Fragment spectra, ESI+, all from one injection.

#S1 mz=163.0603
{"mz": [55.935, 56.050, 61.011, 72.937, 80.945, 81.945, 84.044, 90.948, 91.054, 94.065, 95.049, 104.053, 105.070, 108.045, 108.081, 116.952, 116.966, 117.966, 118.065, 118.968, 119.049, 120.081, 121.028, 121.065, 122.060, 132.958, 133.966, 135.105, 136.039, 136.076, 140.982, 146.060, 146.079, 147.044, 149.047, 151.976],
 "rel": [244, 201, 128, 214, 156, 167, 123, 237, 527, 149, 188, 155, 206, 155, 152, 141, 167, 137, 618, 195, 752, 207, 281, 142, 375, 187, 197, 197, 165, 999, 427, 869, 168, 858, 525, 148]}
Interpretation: Small ions: 108.081 C7H10N+, 108.045 C6H6NO+, 95.049 C6H7O+, 94.065 C6H8N+, 84.044 C4H6NO+, 56.050 C3H6N+. No formula scored well. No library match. Eluted at 72 s.

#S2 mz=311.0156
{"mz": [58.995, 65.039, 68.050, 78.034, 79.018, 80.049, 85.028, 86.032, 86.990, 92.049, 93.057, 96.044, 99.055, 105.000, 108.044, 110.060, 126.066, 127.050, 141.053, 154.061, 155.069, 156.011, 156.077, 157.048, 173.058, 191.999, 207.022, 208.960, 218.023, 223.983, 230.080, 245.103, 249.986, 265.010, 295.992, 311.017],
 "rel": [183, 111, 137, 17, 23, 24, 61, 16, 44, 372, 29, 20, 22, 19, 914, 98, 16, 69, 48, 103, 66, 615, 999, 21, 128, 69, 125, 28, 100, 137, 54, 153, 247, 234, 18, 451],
 "ann": ["C2H3S+", "C5H5+", "C4H6N+", "", "", "", "C4H5O2+", "", "C3H3OS+", "C6H6N+", "", "", "", "", "C6H6NO+", "C6H8NO+", "", "C5H7N2O2+", "", "", "", "C6H6NO2S+", "", "", "", "", "C9H7N2O2S+", "", "", "C9H6NO2S2+ (loss of C3H5NO2)", "", "", "C10H6N2O2S2+•", "C11H9N2O2S2+ (loss of CH2O2)", "", "C12H11N2O4S2+ (precursor)"]}
Interpretation: Composition C12H11N2O4S2+; not identified further. Likely class: Carboxylic acids and derivatives. This scan alone may not settle the call. Estimated probability 0.97. Eluted at 151 s.

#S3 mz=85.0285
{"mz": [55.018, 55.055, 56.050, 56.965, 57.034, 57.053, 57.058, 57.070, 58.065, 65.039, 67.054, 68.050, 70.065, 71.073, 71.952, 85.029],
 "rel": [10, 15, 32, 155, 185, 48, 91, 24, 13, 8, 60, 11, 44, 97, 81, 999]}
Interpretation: Neutral losses: CO to 57.034. Small ions: 57.034 C3H5O+, 55.018 C3H3O+. No formula scored well. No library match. Eluted at 124 s.

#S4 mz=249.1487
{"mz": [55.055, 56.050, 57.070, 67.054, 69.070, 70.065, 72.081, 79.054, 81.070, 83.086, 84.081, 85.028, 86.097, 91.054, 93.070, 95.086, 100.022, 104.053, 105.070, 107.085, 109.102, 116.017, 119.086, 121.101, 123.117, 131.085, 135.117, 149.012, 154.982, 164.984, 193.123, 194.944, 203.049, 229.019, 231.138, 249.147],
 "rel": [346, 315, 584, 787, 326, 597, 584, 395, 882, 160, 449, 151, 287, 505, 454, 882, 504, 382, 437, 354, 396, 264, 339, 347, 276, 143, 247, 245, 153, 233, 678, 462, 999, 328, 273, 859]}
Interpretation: Neutral losses: H2O to 231.138. Small ions: 135.117 C10H15+, 131.085 C10H11+, 123.117 C9H15+, 121.101 C9H13+, 119.086 C9H11+, 109.102 C8H13+, 107.085 C8H11+, 105.070 C8H9+, 95.086 C7H11+, 93.070 C7H9+, 91.054 C7H7+, 86.097 C5H12N+, 85.028 C4H5O2+, 84.081 C5H10N+, 83.086 C6H11+, 81.070 C6H9+, 79.054 C6H7+, 72.081 C4H10N+, 70.065 C4H8N+, 69.070 C5H9+, 67.054 C5H7+, 57.070 C4H9+, 56.050 C3H6N+, 55.055 C4H7+. No formula scored well. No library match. Eluted at 77 s.

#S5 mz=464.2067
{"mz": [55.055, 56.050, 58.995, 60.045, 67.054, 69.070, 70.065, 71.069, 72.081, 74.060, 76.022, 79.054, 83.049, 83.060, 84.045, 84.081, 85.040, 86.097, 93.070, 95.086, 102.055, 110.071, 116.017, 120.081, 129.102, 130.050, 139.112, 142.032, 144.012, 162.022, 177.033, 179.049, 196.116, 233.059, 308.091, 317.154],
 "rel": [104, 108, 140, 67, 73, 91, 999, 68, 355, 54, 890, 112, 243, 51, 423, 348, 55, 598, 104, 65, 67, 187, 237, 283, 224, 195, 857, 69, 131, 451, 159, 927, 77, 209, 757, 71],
 "ann": ["C4H7+", "C3H6N+", "C2H3S+", "C2H6NO+", "C5H7+", "C5H9+", "C4H8N+", "", "C4H10N+", "C3H8NO+", "C2H6NS+", "C6H7+", "C5H7O+", "C4H7N2+", "C4H6NO+", "C5H10N+", "C3H5N2O+", "C5H12N+", "C7H9+", "C7H11+", "C4H8NO2+", "C5H8N3+", "C4H6NOS+", "C8H10N+", "C6H13N2O+", "C5H8NO3+", "C9H15O+", "C6H8NOS+", "C5H6NO2S+", "C5H8NO3S+", "", "", "C11H18NS+", "", "C10H18N3O6S+", "C14H25N2O4S+"]}
Interpretation: [M+H]+ of C19H33N3O8S; probably 4-hydroxynonenal glutathione, CCCCCC(O)C(CC=O)SCC(NC(=O)CCC(N)C(=O)O)C(=O)NCC(=O)O or a near isomer. Likely class: Carboxylic acids and derivatives. Estimated probability 0.85. Eluted at 143 s.
Chance of each structure for C19H33N3O8S [M+H]+: GSHNA, CCCCCC1OC(O)CC1SCC(NC(=O)CCC(N)C(=O)O)C(=O)NCC(=O)O, p=30%; 4-hydroxynonenal glutathione, CCCCCC(O)C(CC=O)SCC(NC(=O)CCC(N)C(=O)O)C(=O)NCC(=O)O, p=29%; other, p=41%

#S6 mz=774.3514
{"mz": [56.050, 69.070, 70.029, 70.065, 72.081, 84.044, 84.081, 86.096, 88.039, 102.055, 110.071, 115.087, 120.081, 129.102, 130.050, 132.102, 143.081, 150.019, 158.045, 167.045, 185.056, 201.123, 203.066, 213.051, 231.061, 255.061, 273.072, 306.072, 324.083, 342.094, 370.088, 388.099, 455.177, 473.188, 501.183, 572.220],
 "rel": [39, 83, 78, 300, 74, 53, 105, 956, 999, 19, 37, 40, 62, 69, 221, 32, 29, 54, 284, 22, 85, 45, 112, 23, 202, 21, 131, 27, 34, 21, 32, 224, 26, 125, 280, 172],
 "ann": ["", "C5H9+", "C3H4NO+", "C4H8N+", "C4H10N+", "C4H6NO+", "C5H10N+", "C5H12N+", "C3H6NO2+", "", "", "C5H11N2O+", "C8H10N+", "C6H13N2O+", "C5H8NO3+", "", "", "C7H4NO3+", "C6H8NO4+", "", "C7H9N2O4+", "C9H17N2O3+", "C7H11N2O5+", "", "C8H11N2O6+", "", "C10H13N2O7+", "", "", "", "", "C14H18N3O10+", "", "", "", "C23H34N5O12+"]}
Interpretation: Likely formula C32H51N7O15 ([M+H]+, ion C32H52N7O15+). Estimated probability 0.86. Eluted at 146 s.

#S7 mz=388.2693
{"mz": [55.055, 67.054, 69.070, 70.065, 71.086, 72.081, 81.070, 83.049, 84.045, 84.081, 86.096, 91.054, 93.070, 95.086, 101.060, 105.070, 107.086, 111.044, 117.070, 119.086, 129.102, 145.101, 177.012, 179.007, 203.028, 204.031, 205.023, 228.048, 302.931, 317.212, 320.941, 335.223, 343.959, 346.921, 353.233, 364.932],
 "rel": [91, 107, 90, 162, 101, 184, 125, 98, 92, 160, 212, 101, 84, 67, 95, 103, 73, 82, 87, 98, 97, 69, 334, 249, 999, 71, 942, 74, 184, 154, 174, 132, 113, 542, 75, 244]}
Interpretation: Composition C20H38NO6+; not identified further. This scan alone may not settle the call. Some main peaks are unassigned, so the spectrum may be mixed. Eluted at 154 s.

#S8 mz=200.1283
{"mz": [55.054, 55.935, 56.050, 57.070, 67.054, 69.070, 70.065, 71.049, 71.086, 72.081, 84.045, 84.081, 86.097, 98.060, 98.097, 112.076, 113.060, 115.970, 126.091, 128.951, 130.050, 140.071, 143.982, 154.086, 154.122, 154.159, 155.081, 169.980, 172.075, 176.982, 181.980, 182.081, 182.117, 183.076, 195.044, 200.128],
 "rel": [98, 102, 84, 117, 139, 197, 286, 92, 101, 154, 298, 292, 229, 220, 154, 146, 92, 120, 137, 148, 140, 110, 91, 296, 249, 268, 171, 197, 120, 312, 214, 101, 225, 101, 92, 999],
 "ann": ["C4H7+", "", "C3H6N+", "C4H9+", "C5H7+", "C5H9+", "C4H8N+", "C4H7O+", "C5H11+", "C4H10N+", "C4H6NO+", "C5H10N+", "C5H12N+", "C5H8NO+", "C6H12N+", "C6H10NO+ (loss of C4H8O2)", "C6H9O2+ (loss of C4H9NO)", "", "C7H12NO+ (loss of C3H6O2)", "", "C5H8NO3+ (loss of C5H10)", "C7H10NO2+ (loss of C3H8O)", "", "C8H12NO2+ (loss of C2H6O)", "C9H16NO+ (loss of CH2O2)", "", "", "", "", "", "", "", "C10H16NO2+ (loss of H2O)", "", "", "C10H18NO3+ (precursor)"]}
Interpretation: Tentative composition C10H18NO3+. Estimated probability 0.69. Eluted at 90 s.

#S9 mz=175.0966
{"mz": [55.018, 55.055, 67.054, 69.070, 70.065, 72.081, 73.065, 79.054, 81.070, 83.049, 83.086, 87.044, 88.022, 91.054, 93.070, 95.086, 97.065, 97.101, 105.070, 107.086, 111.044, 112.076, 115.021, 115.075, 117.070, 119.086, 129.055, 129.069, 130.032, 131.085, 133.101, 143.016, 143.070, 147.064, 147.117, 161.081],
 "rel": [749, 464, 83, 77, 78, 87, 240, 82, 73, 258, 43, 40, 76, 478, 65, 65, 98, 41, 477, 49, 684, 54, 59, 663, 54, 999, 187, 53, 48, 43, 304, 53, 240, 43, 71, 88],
 "ann": ["C3H3O+", "C4H7+", "C5H7+", "C5H9+", "", "", "C4H9O+", "C6H7+ (loss of C2H8O4)", "C6H9+ (loss of C2H6O4)", "C5H7O+ (loss of C3H8O3)", "C6H11+ (loss of C2H4O4)", "C4H7O2+ (loss of C4H8O2)", "", "C7H7+ (loss of CH8O4)", "C7H9+ (loss of CH6O4)", "C7H11+ (loss of CH4O4)", "C6H9O+ (loss of C2H6O3)", "C7H13+ (loss of CH2O4)", "", "", "C6H7O2+ (loss of C2H8O2)", "", "", "C6H11O2+ (loss of C2H4O2)", "", "", "C6H9O3+ (loss of C2H6O)", "", "", "", "", "", "C7H11O3+ (loss of CH4O)", "", "", "C7H13O4+ (loss of CH2)"]}
Interpretation: Likely formula C8H14O4 ([M+H]+, ion C8H15O4+). Estimated probability 0.99. Eluted at 154 s.
Chance of each structure for C8H14O4 [M+H]+: Dimethyl adipate, COC(=O)CCCCC(=O)OC, p=13%; other, p=87%

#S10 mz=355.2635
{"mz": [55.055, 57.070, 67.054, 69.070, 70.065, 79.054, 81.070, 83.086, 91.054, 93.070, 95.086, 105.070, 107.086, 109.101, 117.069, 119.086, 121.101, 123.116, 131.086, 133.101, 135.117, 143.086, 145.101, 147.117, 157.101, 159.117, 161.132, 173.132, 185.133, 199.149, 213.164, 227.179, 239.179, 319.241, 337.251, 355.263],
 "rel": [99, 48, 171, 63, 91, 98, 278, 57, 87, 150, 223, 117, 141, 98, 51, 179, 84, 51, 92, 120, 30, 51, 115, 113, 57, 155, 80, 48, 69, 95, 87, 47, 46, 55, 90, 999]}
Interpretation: Small ions: 173.132 C13H17+, 161.132 C12H17+, 159.117 C12H15+, 157.101 C12H13+, 147.117 C11H15+, 145.101 C11H13+, 143.086 C11H11+, 135.117 C10H15+, 133.101 C10H13+, 131.086 C10H11+, 123.116 C9H15+, 121.101 C9H13+, 119.086 C9H11+, 117.069 C9H9+, 109.101 C8H13+, 107.086 C8H11+, 105.070 C8H9+, 95.086 C7H11+, 93.070 C7H9+, 91.054 C7H7+, 83.086 C6H11+, 81.070 C6H9+, 79.054 C6H7+, 70.065 C4H8N+, 69.070 C5H9+, 67.054 C5H7+, 57.070 C4H9+, 55.055 C4H7+. No formula scored well. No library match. Eluted at 104 s.

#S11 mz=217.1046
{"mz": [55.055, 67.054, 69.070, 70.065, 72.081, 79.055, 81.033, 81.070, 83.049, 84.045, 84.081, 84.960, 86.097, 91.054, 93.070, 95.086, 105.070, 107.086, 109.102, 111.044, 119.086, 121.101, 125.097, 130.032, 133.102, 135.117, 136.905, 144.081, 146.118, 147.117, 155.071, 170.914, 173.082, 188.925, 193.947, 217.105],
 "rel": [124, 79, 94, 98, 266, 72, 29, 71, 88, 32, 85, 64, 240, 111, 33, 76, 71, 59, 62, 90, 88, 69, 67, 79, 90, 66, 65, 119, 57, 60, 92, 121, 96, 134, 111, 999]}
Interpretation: Small ions: 133.102 C10H13+, 119.086 C9H11+, 107.086 C8H11+, 105.070 C8H9+, 93.070 C7H9+, 91.054 C7H7+, 86.097 C5H12N+, 84.081 C5H10N+, 84.045 C4H6NO+, 81.070 C6H9+, 79.055 C6H7+, 72.081 C4H10N+, 70.065 C4H8N+, 67.054 C5H7+, 55.055 C4H7+. No formula scored well. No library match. Eluted at 107 s.

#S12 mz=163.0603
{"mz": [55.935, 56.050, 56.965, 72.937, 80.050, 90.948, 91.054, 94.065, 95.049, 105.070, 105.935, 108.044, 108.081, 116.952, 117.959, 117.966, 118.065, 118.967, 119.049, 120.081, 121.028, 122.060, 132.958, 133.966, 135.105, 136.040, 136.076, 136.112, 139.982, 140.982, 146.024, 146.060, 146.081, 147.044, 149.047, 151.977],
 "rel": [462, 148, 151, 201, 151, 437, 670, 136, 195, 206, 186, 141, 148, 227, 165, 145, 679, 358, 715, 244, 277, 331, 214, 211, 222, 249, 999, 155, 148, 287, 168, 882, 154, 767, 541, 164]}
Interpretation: Small ions: 108.081 C7H10N+, 108.044 C6H6NO+, 95.049 C6H7O+, 94.065 C6H8N+, 80.050 C5H6N+, 56.050 C3H6N+. No formula scored well. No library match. Eluted at 110 s.

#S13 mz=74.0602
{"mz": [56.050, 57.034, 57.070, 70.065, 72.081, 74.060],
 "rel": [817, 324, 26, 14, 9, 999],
 "ann": ["C3H6N+ (loss of H2O)", "C3H5O+ (loss of NH3)", "", "", "", "C3H8NO+ (precursor)"]}
Interpretation: Likely formula C3H7NO ([M+H]+, ion C3H8NO+). Estimated probability 0.92. Eluted at 147 s.
Chance of each structure for C3H7NO [M+H]+: Aminoacetone, CC(=O)CN, p=32%; other, p=68%

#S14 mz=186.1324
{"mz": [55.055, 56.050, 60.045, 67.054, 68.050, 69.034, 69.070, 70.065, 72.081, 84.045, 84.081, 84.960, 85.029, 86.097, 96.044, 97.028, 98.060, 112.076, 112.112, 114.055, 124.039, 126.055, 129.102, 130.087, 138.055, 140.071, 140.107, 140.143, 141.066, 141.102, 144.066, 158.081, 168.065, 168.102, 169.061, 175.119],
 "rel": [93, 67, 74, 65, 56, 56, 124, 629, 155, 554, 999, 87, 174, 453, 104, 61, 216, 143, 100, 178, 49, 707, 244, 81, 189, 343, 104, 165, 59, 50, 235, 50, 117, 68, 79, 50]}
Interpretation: Small ions: 140.143 C9H18N+, 112.112 C7H14N+, 86.097 C5H12N+, 84.081 C5H10N+, 72.081 C4H10N+, 70.065 C4H8N+, 69.070 C5H9+, 68.050 C4H6N+, 67.054 C5H7+, 56.050 C3H6N+, 55.055 C4H7+. No formula scored well. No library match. Eluted at 129 s.

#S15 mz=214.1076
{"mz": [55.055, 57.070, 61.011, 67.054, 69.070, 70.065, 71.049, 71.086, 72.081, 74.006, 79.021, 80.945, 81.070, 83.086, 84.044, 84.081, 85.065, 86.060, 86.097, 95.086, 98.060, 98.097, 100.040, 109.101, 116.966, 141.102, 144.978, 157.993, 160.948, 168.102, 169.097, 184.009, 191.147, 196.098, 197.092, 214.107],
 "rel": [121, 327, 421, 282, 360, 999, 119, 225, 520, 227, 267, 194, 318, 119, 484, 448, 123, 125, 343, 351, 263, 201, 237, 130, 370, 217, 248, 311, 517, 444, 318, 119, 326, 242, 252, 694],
 "ann": ["C4H7+", "C4H9+", "", "C5H7+", "C5H9+", "C4H8N+", "C4H7O+", "C5H11+", "C4H10N+", "", "", "", "C6H9+", "C6H11+", "C4H6NO+", "C5H10N+", "C5H9O+", "C4H8NO+", "C5H12N+", "C7H11+", "C5H8NO+", "C6H12N+", "C4H6NO2+", "C8H13+", "", "", "", "", "", "C9H14NO2+ (loss of CH2O2)", "", "", "", "C10H14NO3+ (loss of H2O)", "", "C10H16NO4+ (precursor)"]}
Interpretation: Likely formula C10H15NO4 ([M+H]+, ion C10H16NO4+). Estimated probability 0.72. Eluted at 92 s.

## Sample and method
Organism or sample type: Mus musculus
Acquired on: Q Exactive
Preparation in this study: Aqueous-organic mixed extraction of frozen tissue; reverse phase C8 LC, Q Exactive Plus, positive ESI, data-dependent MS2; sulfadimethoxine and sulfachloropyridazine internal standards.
Treatment: Trypanosoma cruzi infection
Health: Chagas disease
Time: 12 days post infection
Setting: 5 cm from anus
Material: large intestine tissue
Method: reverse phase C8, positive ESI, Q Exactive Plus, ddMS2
Title: Mice GIMap Large-Intestine Positive
